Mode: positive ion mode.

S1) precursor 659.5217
321.2401: 123
322.2512: 27 [C20H34O3+•]
339.2921: 38
377.2675: 45
659.5234: 1000 [C39H72NaO6+ (precursor)]
Call: Ion C39H72NaO6+, likely [M+Na]+ of C39H72O6; structure open. This scan alone may not settle the call. Confidence 0.88. tR 11.6 min.
Possible structures for C39H72O6 [M+Na]+ (probability): CCCCCCC(O)CC=CCCCCCCCC(=O)OCCCOC(=O)CCCCCCCC=CCC(O)CCCCCC, p=0.09; CCCCCCC(O)CC=CCCCCCCCC(=O)OCC(C)OC(=O)CCCCCCCC=CCC(O)CCCCCC, p=0.05; not listed, p=0.86

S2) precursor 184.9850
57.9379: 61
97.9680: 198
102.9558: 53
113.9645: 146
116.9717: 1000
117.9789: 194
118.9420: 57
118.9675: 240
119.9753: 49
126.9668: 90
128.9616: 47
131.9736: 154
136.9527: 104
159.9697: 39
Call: Reads as inorganic or metal-containing ion. Confidence 0.80. tR 13.3 min.

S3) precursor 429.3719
136.0878: 78
137.0983: 64
149.0960: 62 [C10H13O+]
163.1107: 84 [C11H15O+]
164.0834: 274 [C10H12O2+•]
165.0908: 1000 [C10H13O2+]
166.0924: 88
177.0922: 90
191.1053: 129 [C12H15O2+]
205.1246: 129
219.1370: 58 [C14H19O2+]
233.1567: 58
427.2996: 60
429.3734: 109 [C29H49O2+ (precursor)]
Call: Ion C29H49O2+, likely [M+H]+ of C29H48O2; structure open. Class: Prenol lipids. Confidence 0.73. tR 11.2 min.
Possible structures for C29H48O2 [M+H]+ (probability): C=C(C)CCCC(C)CCCC(C)CCCC1(C)CCc2c(C)c(O)c(C)c(C)c2O1, p=0.30; C=C(C)C(CCC(C)CCCC(C)C)CCC1(C)CCc2c(C)c(O)c(C)c(C)c2O1, p=0.03; not listed, p=0.67

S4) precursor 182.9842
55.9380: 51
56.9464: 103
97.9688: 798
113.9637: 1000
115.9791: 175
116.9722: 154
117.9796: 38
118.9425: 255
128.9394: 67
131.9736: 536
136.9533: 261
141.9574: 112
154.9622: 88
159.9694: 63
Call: Reads as inorganic or metal-containing ion. Confidence 0.80. tR 13.4 min.

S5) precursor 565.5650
281.2965: 151
282.2788: 991 [C18H36NO+]
283.2818: 190
284.2892: 38
299.3051: 293 [C18H39N2O+]
300.3074: 63
309.3247: 190 [C20H41N2+]
310.2574: 54
310.3109: 1000 [C20H40NO+]
311.3142: 219
327.3372: 260 [C20H43N2O+]
328.3410: 70
565.5690: 113 [C36H73N2O2+ (precursor)]
Call: [M+H]+ of C36H72N2O2; probably N-[2-(hexadecanoylamino)ethyl]octadecanamide, CCCCCCCCCCCCCCCCCC(=O)NCCNC(=O)CCCCCCCCCCCCCCC or a near isomer. Class: Fatty Acyls. Confidence 0.73. tR 13.0 min.
Possible structures for C36H72N2O2 [M+H]+ (probability): N-[2-(hexadecanoylamino)ethyl]octadecanamide, CCCCCCCCCCCCCCCCCC(=O)NCCNC(=O)CCCCCCCCCCCCCCC, p=0.73; not listed, p=0.27

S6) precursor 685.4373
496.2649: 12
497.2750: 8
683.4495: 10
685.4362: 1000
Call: Ion formula probably C42H63NaO4P+. This ion alone may not settle the call. tR 11.8 min.

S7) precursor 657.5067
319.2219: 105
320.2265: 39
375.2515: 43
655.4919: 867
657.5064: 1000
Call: Ion formula C39H70NaO6+; adduct and structure open. tR 10.8 min.

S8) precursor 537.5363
281.2951: 139 [C18H37N2+]
282.2791: 1000 [C18H36NO+]
283.2826: 207
299.3054: 213 [C18H39N2O+]
300.3090: 43
537.5355: 36 [C34H69N2O2+ (precursor)]
Call: Tentatively N-[2-(hexadecanoylamino)ethyl]hexadecanamide, CCCCCCCCCCCCCCCC(=O)NCCNC(=O)CCCCCCCCCCCCCCC or a related isomer (C34H68N2O2, [M+H]+). Class: Fatty Acyls. Confidence 0.68. tR 12.0 min.
Possible structures for C34H68N2O2 [M+H]+ (probability): N-[2-(hexadecanoylamino)ethyl]hexadecanamide, CCCCCCCCCCCCCCCC(=O)NCCNC(=O)CCCCCCCCCCCCCCC, p=0.68; not listed, p=0.32

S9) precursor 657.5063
319.2251: 64
320.2296: 13
321.2359: 25
322.2419: 15
337.2733: 20 [C21H37O3+]
339.2910: 17 [C21H39O3+]
375.2532: 15 [C23H35O4+]
655.4901: 17
657.5063: 1000 [C39H70NaO6+ (precursor)]
Call: Ion formula probably C39H70NaO6+. tR 11.2 min.

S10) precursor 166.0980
83.0596: 112 [C4H7N2+ loss of C4H5NO]
97.0763: 54 [C5H9N2+ loss of C3H3NO]
106.0652: 63 [C7H8N+ loss of CH4N2O]
107.0607: 113 [C6H7N2+ loss of C2H5NO]
109.0753: 78 [C6H9N2+ loss of C2H3NO]
121.0750: 57 [C7H9N2+ loss of CH3NO]
123.0884: 192
124.0864: 1000 [C6H10N3+ loss of C2H2O]
125.0784: 173
147.0936: 87
148.0847: 140
149.0990: 63
164.1164: 62
166.0986: 52 [C8H12N3O+ (precursor)]
Call: Ion C8H12N3O+, likely [M+H]+ of C8H11N3O; structure open. Confidence 0.80. tR 13.1 min.
Possible structures for C8H11N3O [M+H]+ (probability): N-(2,4-diaminophenyl)acetamide, CC(=O)Nc1ccc(N)cc1N, p=0.06; CC(=O)Nc1ccc(C)c(N)n1 (in silico), p=0.05; CC(=O)Nc1nc(N)ccc1C (in silico), p=0.04; CC(=O)Nc1cc(C)cc(N)n1 (in silico), p=0.04; not listed, p=0.81

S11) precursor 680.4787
495.2701: 761
496.2703: 278 [C30H41O4P+•]
497.2722: 87
551.2736: 80
551.3282: 1000 [C34H48O4P+]
552.3324: 354
553.3376: 136
607.3926: 767 [C38H56O4P+ loss of C4H11N]
608.3943: 403 [C38H57O4P+•]
663.4479: 558 [C42H64O4P+ loss of NH3]
664.4651: 305
665.4542: 87
677.4080: 277
678.4203: 128
Call: Likely Tris(2,4-di-tert-butylphenyl)phosphate, CC(C)(C)c1ccc(OP(=O)(Oc2ccc(C(C)(C)C)cc2C(C)(C)C)Oc2ccc(C(C)(C)C)cc2C(C)(C)C)c(C(C)(C)C)c1 (C42H63O4P, [M+NH4]+). Confidence 0.79. tR 11.9 min.
Possible structures for C42H63O4P [M+NH4]+ (probability): Tris(2,4-di-tert-butylphenyl)phosphate, CC(C)(C)c1ccc(OP(=O)(Oc2ccc(C(C)(C)C)cc2C(C)(C)C)Oc2ccc(C(C)(C)C)cc2C(C)(C)C)c(C(C)(C)C)c1, p=0.79; not listed, p=0.21

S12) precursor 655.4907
261.2197: 16
317.2075: 16 [C18H30NaO3+]
319.2231: 156 [C18H32NaO3+]
320.2278: 33
336.2562: 16
337.2683: 20
339.2906: 36 [C21H39O3+]
375.2489: 51 [C21H36NaO4+]
376.2534: 28
653.3755: 25
655.4923: 1000 [C39H68NaO6+ (precursor)]
Call: Ion C39H68NaO6+, likely [M+Na]+ of C39H68O6; structure open. Confidence 0.75. tR 10.8 min.

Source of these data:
Source given for the study: food metagenome
MS platform: maXis
Method: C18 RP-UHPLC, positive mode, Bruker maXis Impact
Food type: Pistachio_nuts
Setting: food
Extract: ethanol
Material: Wonderful Roasted and Salted Pistachios
Dataset: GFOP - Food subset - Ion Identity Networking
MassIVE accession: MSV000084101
